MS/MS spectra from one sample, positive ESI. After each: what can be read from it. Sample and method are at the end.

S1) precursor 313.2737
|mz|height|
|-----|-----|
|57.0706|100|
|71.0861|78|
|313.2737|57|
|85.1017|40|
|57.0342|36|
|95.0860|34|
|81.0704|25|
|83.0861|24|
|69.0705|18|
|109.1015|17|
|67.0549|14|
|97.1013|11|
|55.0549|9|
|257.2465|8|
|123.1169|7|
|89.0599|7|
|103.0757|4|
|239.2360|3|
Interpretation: Likely the lipid MG 16:0 (C19H38O4, [M+H-H2O]+). Estimated probability 0.84. Retention time: 15.4 min.
Peaks:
- 313.2737 C19H37O3+ precursor
- 123.1169 C9H15+
- 109.1015 C8H13+
- 103.0757 C5H11O2+
- 97.1013 C7H13+
- 95.0860 C7H11+
- 85.1017 C6H13+
- 83.0861 C6H11+
- 81.0704 C6H9+
- 71.0861 C5H11+
- 69.0705 C5H9+
- 67.0549 C5H7+
- 57.0706 C4H9+
- 57.0342 C3H5O+
- 55.0549 C4H7+

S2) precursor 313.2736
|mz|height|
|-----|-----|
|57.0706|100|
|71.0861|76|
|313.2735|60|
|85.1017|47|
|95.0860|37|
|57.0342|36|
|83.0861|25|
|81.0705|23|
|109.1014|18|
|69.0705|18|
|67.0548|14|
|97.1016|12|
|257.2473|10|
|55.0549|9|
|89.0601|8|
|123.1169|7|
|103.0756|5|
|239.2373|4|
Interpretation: Likely the lipid MG 16:0 (C19H38O4, [M+H-H2O]+). Estimated probability 0.84. Retention time: 15.3 min.
Peaks:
- 313.2735 C19H37O3+ precursor
- 123.1169 C9H15+
- 109.1014 C8H13+
- 103.0756 C5H11O2+
- 97.1016 C7H13+
- 95.0860 C7H11+
- 85.1017 C6H13+
- 83.0861 C6H11+
- 81.0705 C6H9+
- 71.0861 C5H11+
- 69.0705 C5H9+
- 67.0548 C5H7+
- 57.0706 C4H9+
- 57.0342 C3H5O+
- 55.0549 C4H7+

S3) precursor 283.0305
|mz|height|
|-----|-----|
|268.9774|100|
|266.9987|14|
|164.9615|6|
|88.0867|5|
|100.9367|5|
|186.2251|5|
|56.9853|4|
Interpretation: Reads as inorganic or metal-containing ion. Estimated probability 0.65. Retention time: 15.4 min.

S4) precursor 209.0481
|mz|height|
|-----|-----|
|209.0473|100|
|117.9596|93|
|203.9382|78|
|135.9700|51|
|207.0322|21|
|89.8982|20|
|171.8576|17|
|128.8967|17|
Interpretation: Reads as inorganic or metal-containing ion. A better scan would help confirm this. Estimated probability 0.78. Retention time: 15.3 min.

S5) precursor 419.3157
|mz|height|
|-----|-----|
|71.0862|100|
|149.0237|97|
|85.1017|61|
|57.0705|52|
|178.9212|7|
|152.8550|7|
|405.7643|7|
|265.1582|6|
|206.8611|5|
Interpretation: Tentative formulas, best first: C26H43O4+, score 0.83. Top candidate: [M+H]+ of C26H42O4. Under C26H43O4+: assigned ions: 149.0237 C8H5O3+, 85.1017 C6H13+, 71.0862 C5H11+, 57.0705 C4H9+. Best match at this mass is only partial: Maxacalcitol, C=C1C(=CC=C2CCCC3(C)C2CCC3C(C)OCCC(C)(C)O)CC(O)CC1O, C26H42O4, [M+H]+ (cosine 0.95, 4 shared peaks). Retention time: 15.3 min.

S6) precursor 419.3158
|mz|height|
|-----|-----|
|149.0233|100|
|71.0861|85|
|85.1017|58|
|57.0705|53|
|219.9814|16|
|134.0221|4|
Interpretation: By mass alone: 85.1017 C6H13+, 71.0861 C5H11+, 57.0705 C4H9+. Retention time: 15.4 min.

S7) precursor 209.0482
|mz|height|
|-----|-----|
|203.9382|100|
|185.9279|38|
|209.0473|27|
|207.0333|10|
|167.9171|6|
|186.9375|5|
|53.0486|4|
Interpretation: Reads as inorganic or metal-containing ion. Estimated probability 0.80. Retention time: 15.4 min.

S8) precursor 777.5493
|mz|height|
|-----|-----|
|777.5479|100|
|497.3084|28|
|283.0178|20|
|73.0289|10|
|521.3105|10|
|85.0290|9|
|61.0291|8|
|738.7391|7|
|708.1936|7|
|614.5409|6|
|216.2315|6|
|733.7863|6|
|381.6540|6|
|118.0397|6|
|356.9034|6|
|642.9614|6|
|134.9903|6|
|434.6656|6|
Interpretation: By mass alone: 85.0290 C4H5O2+, 73.0289 C3H5O2+, 61.0291 C2H5O2+. Retention time: 15.3 min.

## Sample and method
Organism or sample type: Synechococcus elongatus PCC 6301
Mass spectrometer: Q Exactive HF
Material: cell pellet
Setting: shaking flask culture
Extract: 80% methanol
Dataset: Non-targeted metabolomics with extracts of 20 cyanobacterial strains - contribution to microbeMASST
